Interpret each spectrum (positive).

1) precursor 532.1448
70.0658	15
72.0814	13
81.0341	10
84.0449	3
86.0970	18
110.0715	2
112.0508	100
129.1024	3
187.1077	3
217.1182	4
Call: Low-mass fragments fit 112.0508 C4H6N3O+, 86.0970 C5H12N+, 72.0814 C4H10N+. Often a marker: 86.0970 (leucine or isoleucine immonium); isomers are possible. It comes off at 7.7 min.

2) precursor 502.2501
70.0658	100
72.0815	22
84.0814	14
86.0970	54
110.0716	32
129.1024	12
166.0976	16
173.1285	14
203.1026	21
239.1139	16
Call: Fragments: 110.0716 C5H8N3+, 86.0970 C5H12N+, 72.0815 C4H10N+, 70.0658 C4H8N+. Best ion formula, uncertain: C21H36N5O9+. (p = 0.77). It comes off at 7.5 min.

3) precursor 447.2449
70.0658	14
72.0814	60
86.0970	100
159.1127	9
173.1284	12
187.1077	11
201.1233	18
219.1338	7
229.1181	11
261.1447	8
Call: Fragment formulas: 201.1233 C9H17N2O3+, 86.0970 C5H12N+, 72.0814 C4H10N+. C19H35N4O8+; most likely C19H34N4O8 as [M+H]+. No structure assigned. (p = 0.82). It comes off at 7.6 min.

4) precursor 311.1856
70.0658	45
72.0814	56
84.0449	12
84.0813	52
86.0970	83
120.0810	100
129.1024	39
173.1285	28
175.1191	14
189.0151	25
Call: Low-mass fragments fit 120.0810 C8H10N+, 86.0970 C5H12N+, 84.0813 C5H10N+. Often a marker: 120.0810 (phenylalanine immonium), 86.0970 (leucine or isoleucine immonium), 84.0813 (lysine or pipecolate immonium); isomers are possible. It comes off at 7.8 min.

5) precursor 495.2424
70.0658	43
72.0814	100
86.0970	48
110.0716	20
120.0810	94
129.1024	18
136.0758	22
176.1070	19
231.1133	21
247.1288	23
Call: Best ion formula, uncertain: C21H36N4NaO8+. Another ion of the same compound would help confirm this. (p = 0.68). It comes off at 7.8 min.

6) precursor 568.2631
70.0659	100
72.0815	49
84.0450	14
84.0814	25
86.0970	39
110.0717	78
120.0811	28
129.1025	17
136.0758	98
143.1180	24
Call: Low-mass fragments fit 136.0758 C8H10NO+, 110.0717 C5H8N3+, 86.0970 C5H12N+. Often a marker: 136.0758 (tyrosine immonium), 110.0717 (histidine immonium), 86.0970 (leucine or isoleucine immonium); isomers are possible. It comes off at 7.6 min.

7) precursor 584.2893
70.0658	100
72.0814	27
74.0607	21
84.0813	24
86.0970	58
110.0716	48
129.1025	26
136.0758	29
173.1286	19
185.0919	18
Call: Low-mass fragments fit 136.0758 C8H10NO+, 110.0716 C5H8N3+, 86.0970 C5H12N+. Often a marker: 136.0758 (tyrosine immonium), 110.0716 (histidine immonium), 86.0970 (leucine or isoleucine immonium); isomers are possible. It comes off at 7.7 min.

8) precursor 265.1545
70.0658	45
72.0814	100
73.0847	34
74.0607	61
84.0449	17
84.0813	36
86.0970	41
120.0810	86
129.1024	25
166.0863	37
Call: [M+H]+ of C14H20N2O3; a weak lead is Valylphenylalanine, CC(C)C(N)C(=O)NC(Cc1ccccc1)C(=O)O or something close to it. (p = 0.51). It comes off at 7.7 min.

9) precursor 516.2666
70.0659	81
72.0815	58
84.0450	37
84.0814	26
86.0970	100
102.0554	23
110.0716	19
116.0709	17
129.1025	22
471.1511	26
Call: Low-mass fragments fit 86.0970 C5H12N+, 84.0814 C5H10N+, 84.0450 C4H6NO+. Often a marker: 86.0970 (leucine or isoleucine immonium), 84.0814 (lysine or pipecolate immonium), 84.0450 (glutamate or glutamine fragment); isomers are possible. It comes off at 7.5 min.

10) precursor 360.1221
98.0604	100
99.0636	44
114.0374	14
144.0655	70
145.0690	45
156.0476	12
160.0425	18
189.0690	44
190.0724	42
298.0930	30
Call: Peaks explained: 145.0690 C7H13OS+, 144.0655 C6H10NO3+, 98.0604 C5H8NO+. [M+H]+ of C14H21N3O6S; a weak lead is Isopenicillin N, CC1(C)SC2C(NC(=O)CCCC(N)C(=O)O)C(=O)N2C1C(=O)O or something close to it. (p = 0.53). It comes off at 7.8 min.
Possible structures for C14H21N3O6S [M+H]+ (probability): Isopenicillin N, CC1(C)SC2C(NC(=O)CCCC(N)C(=O)O)C(=O)N2C1C(=O)O, p=0.53; CC1(C(=O)O)CSC2C(NC(=O)CCCC(N)C(=O)O)C(=O)N2C1, p=0.03; other, p=0.44

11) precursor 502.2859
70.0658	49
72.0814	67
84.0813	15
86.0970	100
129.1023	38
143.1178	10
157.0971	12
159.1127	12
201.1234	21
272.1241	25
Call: Low-mass fragments fit 129.1023 C6H13N2O+, 86.0970 C5H12N+, 84.0813 C5H10N+. Often a marker: 86.0970 (leucine or isoleucine immonium); isomers are possible. It comes off at 7.8 min.

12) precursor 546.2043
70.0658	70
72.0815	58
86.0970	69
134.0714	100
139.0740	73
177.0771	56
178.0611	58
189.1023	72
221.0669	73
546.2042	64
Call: Candidate ion formulas, none certain: C21H32N5O12+ 0.25. Low-mass fragments fit 134.0714 C7H8N3+, 86.0970 C5H12N+. Often a marker: 86.0970 (leucine or isoleucine immonium); isomers are possible. It comes off at 7.6 min.

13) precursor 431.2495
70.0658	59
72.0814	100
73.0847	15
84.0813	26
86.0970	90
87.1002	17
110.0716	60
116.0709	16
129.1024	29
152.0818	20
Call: Best ion formula, uncertain: C19H35N4O7+. Another ion of the same compound would help confirm this. (p = 0.67). It comes off at 7.7 min.

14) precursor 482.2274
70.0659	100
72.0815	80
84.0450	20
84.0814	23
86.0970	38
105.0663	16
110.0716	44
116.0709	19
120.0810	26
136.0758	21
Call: Low-mass fragments fit 120.0810 C8H10N+, 110.0716 C5H8N3+, 86.0970 C5H12N+. Often a marker: 120.0810 (phenylalanine immonium), 110.0716 (histidine immonium), 86.0970 (leucine or isoleucine immonium); isomers are possible. It comes off at 7.6 min.

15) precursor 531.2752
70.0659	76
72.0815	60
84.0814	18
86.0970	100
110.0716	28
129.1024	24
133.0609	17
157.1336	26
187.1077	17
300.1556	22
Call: Low-mass fragments fit 157.1336 C8H17N2O+, 110.0716 C5H8N3+, 86.0970 C5H12N+. Often a marker: 110.0716 (histidine immonium), 86.0970 (leucine or isoleucine immonium); isomers are possible. It comes off at 7.6 min.

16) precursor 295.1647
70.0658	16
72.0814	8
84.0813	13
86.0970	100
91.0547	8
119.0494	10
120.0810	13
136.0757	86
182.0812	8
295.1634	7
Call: Likely H-Tyr-Leu-OH, CC(C)CC(NC(=O)C(N)Cc1ccc(O)cc1)C(=O)O or a close isomer (C15H22N2O4, [M+H]+). (p = 0.74). It comes off at 7.6 min.

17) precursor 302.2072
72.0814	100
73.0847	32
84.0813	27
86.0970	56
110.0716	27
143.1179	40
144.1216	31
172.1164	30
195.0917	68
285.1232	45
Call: Fragment formulas: 143.1179 C7H15N2O+, 110.0716 C5H8N3+, 86.0970 C5H12N+, 72.0814 C4H10N+. Best ion formula, uncertain: C14H28N3O4+. (p = 0.62). It comes off at 7.8 min.
Possible structures for C14H27N3O4 [M+H]+ (probability): Gly-Ile-Ile, CCC(C)C(NC(=O)C(NC(=O)CN)C(C)CC)C(=O)O, p=0.14; Val-Ala-Leu, CC(C)CC(NC(=O)C(C)NC(=O)C(N)C(C)C)C(=O)O, p=0.09; Ala-Val-Leu, CC(C)CC(NC(=O)C(NC(=O)C(C)N)C(C)C)C(=O)O, p=0.08; Val-Ala-Ile, CCC(C)C(NC(=O)C(C)NC(=O)C(N)C(C)C)C(=O)O, p=0.06; Ala-Val-Ile, CCC(C)C(NC(=O)C(NC(=O)C(C)N)C(C)C)C(=O)O, p=0.04; other, p=0.59

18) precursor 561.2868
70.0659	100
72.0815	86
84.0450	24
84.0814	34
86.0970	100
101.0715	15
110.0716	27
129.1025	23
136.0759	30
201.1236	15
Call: Best ion formula, uncertain: C23H41N6O10+. Another ion of the same compound would help confirm this. (p = 0.74). It comes off at 7.6 min.

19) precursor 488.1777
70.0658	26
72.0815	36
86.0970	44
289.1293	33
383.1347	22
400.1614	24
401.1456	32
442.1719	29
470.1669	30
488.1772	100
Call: Best ion formula, uncertain: C22H26N5O8+. (p = 0.77). It comes off at 7.6 min.

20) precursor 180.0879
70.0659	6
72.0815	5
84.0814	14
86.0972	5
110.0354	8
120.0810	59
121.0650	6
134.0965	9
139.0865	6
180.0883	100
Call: Best ion formula, uncertain: C7H10N5O+. It comes off at 7.6 min.

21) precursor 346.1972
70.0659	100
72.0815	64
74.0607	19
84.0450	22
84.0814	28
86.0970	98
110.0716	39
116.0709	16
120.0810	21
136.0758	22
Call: Best ion formula, uncertain: C15H28N3O6+. (p = 0.69). It comes off at 7.5 min.

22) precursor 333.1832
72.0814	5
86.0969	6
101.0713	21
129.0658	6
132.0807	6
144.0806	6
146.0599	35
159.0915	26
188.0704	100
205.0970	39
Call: Low-mass fragments fit 159.0915 C10H11N2+, 129.0658 C5H9N2O2+, 101.0713 C4H9N2O+. Often a marker: 159.0915 (tryptophan immonium); isomers are possible. It comes off at 7.8 min.

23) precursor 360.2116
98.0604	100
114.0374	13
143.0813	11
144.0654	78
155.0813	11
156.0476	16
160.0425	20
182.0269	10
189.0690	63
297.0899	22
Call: Low-mass fragments fit 144.0654 C6H10NO3+, 143.0813 C6H11N2O2+, 98.0604 C5H8NO+. It comes off at 7.8 min.

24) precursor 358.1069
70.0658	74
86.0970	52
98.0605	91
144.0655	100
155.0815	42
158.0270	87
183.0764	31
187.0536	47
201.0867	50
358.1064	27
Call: [M+H]+ of C14H19N3O6S; best candidate, uncertain: Deacetoxycephalosporin C, CC1=C(C(=O)O)N2C(=O)C(NC(=O)CCCC(N)C(=O)O)C2SC1. (p = 0.56). It comes off at 7.6 min.
Possible structures for C14H19N3O6S [M+H]+ (probability): Deacetoxycephalosporin C, CC1=C(C(=O)O)N2C(=O)C(NC(=O)CCCC(N)C(=O)O)C2SC1, p=0.56; CC1=CN2C(=O)C(NC(=O)CCCC(N)C(=O)O)C2SC1C(=O)O, p=0.03; other, p=0.41

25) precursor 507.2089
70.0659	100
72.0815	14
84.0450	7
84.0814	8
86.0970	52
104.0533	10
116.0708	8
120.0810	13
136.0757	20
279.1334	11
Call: Low-mass fragments fit 136.0757 C8H10NO+, 120.0810 C8H10N+, 86.0970 C5H12N+. Often a marker: 136.0757 (tyrosine immonium), 86.0970 (leucine or isoleucine immonium); isomers are possible. It comes off at 7.8 min.

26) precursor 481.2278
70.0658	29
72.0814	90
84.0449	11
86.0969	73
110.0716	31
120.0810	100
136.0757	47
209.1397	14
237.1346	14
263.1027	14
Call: Low-mass fragments fit 120.0810 C8H10N+, 86.0969 C5H12N+, 72.0814 C4H10N+. Often a marker: 120.0810 (phenylalanine immonium), 86.0969 (leucine or isoleucine immonium); isomers are possible. It comes off at 7.8 min.

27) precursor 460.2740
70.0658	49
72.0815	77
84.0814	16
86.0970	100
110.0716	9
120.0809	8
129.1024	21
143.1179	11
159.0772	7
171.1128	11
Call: Low-mass fragments fit 129.1024 C6H13N2O+, 86.0970 C5H12N+, 84.0814 C5H10N+. Often a marker: 86.0970 (leucine or isoleucine immonium), 84.0814 (lysine or pipecolate immonium); isomers are possible. It comes off at 7.6 min.

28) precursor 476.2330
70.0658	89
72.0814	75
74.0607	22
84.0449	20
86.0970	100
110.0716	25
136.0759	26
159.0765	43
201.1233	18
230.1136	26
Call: Low-mass fragments fit 159.0765 C6H11N2O3+, 136.0759 C8H10NO+, 86.0970 C5H12N+. Often a marker: 136.0759 (tyrosine immonium), 86.0970 (leucine or isoleucine immonium); isomers are possible. It comes off at 7.6 min.

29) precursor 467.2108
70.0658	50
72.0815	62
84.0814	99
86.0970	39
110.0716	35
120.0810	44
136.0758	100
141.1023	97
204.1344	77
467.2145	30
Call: Candidate ion formulas, none certain: C19H32N4NaO8+ 0.12. Low-mass fragments fit 141.1023 C7H13N2O+, 136.0758 C8H10NO+, 84.0814 C5H10N+. Often a marker: 136.0758 (tyrosine immonium), 84.0814 (lysine or pipecolate immonium); isomers are possible. It comes off at 7.6 min.

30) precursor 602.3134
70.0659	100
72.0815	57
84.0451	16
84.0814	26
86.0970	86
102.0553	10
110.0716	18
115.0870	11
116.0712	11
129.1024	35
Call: Low-mass fragments fit 129.1024 C6H13N2O+, 86.0970 C5H12N+, 84.0814 C5H10N+. Often a marker: 86.0970 (leucine or isoleucine immonium), 84.0814 (lysine or pipecolate immonium); isomers are possible. It comes off at 7.5 min.

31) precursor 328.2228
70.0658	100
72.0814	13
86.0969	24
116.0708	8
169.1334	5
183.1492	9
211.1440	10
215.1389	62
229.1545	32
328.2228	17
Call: [M+H]+ of C16H29N3O4; a weak lead is CCC(C)C(NC(=O)C1CCCN1C(=O)C(N)C(C)C)C(=O)O or something close to it. Likely class: Carboxylic acids and derivatives. (p = 0.52). It comes off at 7.8 min.
Possible structures for C16H29N3O4 [M+H]+ (probability): Ile-Pro-Val, CCC(C)C(N)C(=O)N1CCCC1C(=O)NC(C(=O)O)C(C)C, p=0.28; Leu-Pro-Val, CC(C)CC(N)C(=O)N1CCCC1C(=O)NC(C(=O)O)C(C)C, p=0.10; CCC(C)C(NC(=O)C1CCCN1C(=O)C(N)C(C)C)C(=O)O, p=0.03; other, p=0.59

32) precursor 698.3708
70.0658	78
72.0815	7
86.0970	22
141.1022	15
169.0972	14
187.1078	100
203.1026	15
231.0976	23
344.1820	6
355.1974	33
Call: Low-mass fragments fit 169.0972 C8H13N2O2+, 141.1022 C7H13N2O+, 86.0970 C5H12N+. Often a marker: 86.0970 (leucine or isoleucine immonium); isomers are possible. It comes off at 7.8 min.

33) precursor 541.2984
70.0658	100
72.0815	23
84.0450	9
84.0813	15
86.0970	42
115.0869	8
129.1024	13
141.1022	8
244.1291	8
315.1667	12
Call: Best ion formula, uncertain: C24H41N6O8+. This spectrum alone may not be enough to confirm it. (p = 0.76). It comes off at 7.7 min.
Possible structures for C24H40N6O8 [M+H]+ (probability): CC(NC(=O)C1CCCN1C(=O)C(CCC(=O)O)NC(=O)C1CCCN1)C(=O)NC(CCCCN)C(=O)O (in silico), p=0.16; other, p=0.84

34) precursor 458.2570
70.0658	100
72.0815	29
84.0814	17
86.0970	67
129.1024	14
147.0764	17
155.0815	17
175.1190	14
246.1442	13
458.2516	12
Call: Low-mass fragments fit 147.0764 C5H11N2O3+, 86.0970 C5H12N+, 84.0814 C5H10N+. Often a marker: 86.0970 (leucine or isoleucine immonium), 84.0814 (lysine or pipecolate immonium); isomers are possible. It comes off at 7.5 min.

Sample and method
Organism: Streptomyces clavuligerus
Strain: ATCC 27064
Dataset: Streptomyces clavuligerus Lab
Tags: Specialized metabolites
